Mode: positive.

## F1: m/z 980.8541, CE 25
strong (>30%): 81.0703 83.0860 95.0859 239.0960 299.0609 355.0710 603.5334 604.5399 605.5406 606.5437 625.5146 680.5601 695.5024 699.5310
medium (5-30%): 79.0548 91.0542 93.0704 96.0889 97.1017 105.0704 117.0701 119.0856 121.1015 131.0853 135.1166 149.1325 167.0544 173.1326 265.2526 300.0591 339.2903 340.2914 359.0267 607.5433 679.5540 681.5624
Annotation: Ion formula probably C63H112NO6+. The selected precursor is its M+2 isotope peak. Eluted at 1038 s.

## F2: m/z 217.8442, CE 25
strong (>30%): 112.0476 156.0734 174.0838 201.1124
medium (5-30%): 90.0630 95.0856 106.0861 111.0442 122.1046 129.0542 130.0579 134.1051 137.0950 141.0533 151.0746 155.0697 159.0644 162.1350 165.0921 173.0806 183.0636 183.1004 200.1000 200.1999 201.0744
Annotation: No confident formula. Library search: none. Eluted at 1039 s.

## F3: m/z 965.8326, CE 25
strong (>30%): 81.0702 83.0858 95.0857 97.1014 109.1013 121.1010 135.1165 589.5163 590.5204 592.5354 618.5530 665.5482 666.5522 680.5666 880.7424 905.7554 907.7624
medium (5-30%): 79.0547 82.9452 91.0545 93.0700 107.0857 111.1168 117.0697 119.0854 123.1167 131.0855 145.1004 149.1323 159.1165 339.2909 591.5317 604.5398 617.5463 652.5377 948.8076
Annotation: Composition C62H110NO6+; not identified further. The selected precursor is its M+1 isotope peak. Eluted at 1040 s.

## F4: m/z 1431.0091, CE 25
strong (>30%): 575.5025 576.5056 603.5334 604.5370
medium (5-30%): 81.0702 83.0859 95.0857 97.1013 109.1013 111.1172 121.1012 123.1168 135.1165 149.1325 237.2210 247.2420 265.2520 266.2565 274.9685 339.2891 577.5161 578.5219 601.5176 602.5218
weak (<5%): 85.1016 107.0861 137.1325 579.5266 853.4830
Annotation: Composition C79H147O17P2+; not identified further. The selected precursor is its M+1 isotope peak. Eluted at 1043 s.

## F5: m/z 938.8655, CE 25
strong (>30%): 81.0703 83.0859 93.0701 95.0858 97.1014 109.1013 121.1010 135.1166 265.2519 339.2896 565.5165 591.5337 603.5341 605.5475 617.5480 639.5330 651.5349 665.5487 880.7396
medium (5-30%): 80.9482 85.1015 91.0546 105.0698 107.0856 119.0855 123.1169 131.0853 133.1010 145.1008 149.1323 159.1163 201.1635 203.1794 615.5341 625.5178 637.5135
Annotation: Fragments with one fitting formula: 149.1323 C11H17+, 145.1008 C11H13+, 135.1166 C10H15+, 133.1010 C10H13+, 131.0853 C10H11+, 123.1169 C9H15+, 121.1010 C9H13+, 119.0855 C9H11+, 109.1013 C8H13+, 107.0856 C8H11+, 105.0698 C8H9+, 97.1014 C7H13+, 95.0858 C7H11+, 93.0701 C7H9+, 91.0546 C7H7+, 85.1015 C6H13+, 83.0859 C6H11+, 81.0703 C6H9+. No confident formula. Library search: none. The spectrum may be mixed. Eluted at 1044 s.

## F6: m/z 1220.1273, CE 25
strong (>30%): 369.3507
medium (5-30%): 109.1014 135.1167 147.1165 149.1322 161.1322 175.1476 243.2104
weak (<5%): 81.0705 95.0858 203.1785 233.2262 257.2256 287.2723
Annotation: Fragments with one fitting formula: 161.1322 C12H17+, 149.1322 C11H17+, 147.1165 C11H15+, 135.1167 C10H15+, 109.1014 C8H13+. No confident formula. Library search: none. Eluted at 1047 s.

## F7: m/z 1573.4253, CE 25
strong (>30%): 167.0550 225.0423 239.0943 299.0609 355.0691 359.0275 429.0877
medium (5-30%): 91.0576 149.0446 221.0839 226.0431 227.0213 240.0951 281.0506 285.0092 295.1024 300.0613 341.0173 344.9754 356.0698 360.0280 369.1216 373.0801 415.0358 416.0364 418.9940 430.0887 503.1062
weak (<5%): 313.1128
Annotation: Reads as siloxane background ion. Eluted at 1049 s.

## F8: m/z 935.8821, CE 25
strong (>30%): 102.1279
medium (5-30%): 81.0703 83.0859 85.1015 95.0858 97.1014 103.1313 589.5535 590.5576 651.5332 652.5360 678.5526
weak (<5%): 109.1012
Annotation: Fragments with one fitting formula: 102.1279 C6H16N+, 97.1014 C7H13+, 95.0858 C7H11+, 85.1015 C6H13+, 83.0859 C6H11+, 81.0703 C6H9+. No confident formula. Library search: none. Eluted at 1054 s.

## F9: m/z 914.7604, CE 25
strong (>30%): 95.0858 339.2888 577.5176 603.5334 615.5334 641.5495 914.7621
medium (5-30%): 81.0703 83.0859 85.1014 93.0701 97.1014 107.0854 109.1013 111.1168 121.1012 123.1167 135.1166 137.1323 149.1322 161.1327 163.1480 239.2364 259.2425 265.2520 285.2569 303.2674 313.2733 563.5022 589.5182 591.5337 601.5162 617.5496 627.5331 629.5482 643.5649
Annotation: Fragments with one fitting formula: 163.1480 C12H19+, 161.1327 C12H17+, 149.1322 C11H17+, 137.1323 C10H17+, 135.1166 C10H15+, 123.1167 C9H15+, 121.1012 C9H13+, 111.1168 C8H15+, 109.1013 C8H13+, 107.0854 C8H11+, 97.1014 C7H13+, 95.0858 C7H11+, 93.0701 C7H9+, 85.1014 C6H13+, 83.0859 C6H11+, 81.0703 C6H9+. No confident formula. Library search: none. The spectrum may be mixed. Eluted at 1054 s.

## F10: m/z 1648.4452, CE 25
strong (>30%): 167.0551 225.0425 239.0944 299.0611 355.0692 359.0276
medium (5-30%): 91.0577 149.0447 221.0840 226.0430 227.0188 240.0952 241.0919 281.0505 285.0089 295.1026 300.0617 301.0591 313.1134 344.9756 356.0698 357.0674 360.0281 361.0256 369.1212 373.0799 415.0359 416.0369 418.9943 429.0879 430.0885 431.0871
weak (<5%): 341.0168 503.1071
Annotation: Reads as siloxane background ion. Eluted at 1056 s.

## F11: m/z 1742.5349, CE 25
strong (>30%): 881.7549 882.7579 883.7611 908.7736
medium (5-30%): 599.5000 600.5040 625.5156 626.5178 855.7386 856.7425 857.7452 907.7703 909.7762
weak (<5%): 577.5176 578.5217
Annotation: Ion formula probably C112H205O12+. This ion alone may not settle the call. Some main peaks are unassigned, so the spectrum may be mixed. Eluted at 1057 s.

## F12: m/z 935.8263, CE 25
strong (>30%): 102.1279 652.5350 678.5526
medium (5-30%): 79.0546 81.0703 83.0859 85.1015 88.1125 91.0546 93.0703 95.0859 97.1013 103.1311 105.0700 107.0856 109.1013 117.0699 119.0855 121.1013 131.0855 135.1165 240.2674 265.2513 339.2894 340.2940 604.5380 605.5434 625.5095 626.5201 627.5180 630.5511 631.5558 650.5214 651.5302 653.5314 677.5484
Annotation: Ion formula probably C61H108NO5+. The selected precursor is its M+1 isotope peak. The spectrum may be mixed. Eluted at 1058 s.

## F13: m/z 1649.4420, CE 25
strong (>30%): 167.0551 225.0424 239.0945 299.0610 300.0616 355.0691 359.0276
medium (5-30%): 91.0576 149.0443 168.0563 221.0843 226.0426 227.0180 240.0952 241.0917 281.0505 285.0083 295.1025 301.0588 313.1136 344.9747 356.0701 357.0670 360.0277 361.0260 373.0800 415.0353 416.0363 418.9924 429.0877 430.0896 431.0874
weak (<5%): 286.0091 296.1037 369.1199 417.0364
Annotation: Reads as siloxane background ion. Eluted at 1059 s.

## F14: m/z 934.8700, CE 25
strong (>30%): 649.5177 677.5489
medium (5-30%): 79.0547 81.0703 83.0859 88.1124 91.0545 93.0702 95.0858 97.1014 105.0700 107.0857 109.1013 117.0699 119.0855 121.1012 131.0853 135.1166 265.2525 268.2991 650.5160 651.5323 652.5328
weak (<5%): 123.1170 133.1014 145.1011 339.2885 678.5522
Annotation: Fragments with one fitting formula: 135.1166 C10H15+, 131.0853 C10H11+, 121.1012 C9H13+, 119.0855 C9H11+, 117.0699 C9H9+, 109.1013 C8H13+, 107.0857 C8H11+, 105.0700 C8H9+, 97.1014 C7H13+, 95.0858 C7H11+, 93.0702 C7H9+, 91.0545 C7H7+, 88.1124 C5H14N+, 83.0859 C6H11+, 81.0703 C6H9+, 79.0547 C6H7+. No confident formula. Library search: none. The spectrum may be mixed. Eluted at 1062 s.

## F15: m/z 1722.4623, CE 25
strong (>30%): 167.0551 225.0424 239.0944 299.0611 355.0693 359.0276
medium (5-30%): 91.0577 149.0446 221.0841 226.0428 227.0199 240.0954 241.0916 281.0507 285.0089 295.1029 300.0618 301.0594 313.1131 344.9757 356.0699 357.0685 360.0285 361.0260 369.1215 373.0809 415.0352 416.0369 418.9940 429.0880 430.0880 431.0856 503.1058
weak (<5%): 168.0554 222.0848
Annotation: Reads as siloxane background ion. Eluted at 1064 s.

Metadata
Organism or sample type: Homo sapiens
Instrument: ABI Sciex 6600 TripleTOF
Strain: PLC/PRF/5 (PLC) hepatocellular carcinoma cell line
Genotype: circLARP2 knockout
Material: Cultured cells
Run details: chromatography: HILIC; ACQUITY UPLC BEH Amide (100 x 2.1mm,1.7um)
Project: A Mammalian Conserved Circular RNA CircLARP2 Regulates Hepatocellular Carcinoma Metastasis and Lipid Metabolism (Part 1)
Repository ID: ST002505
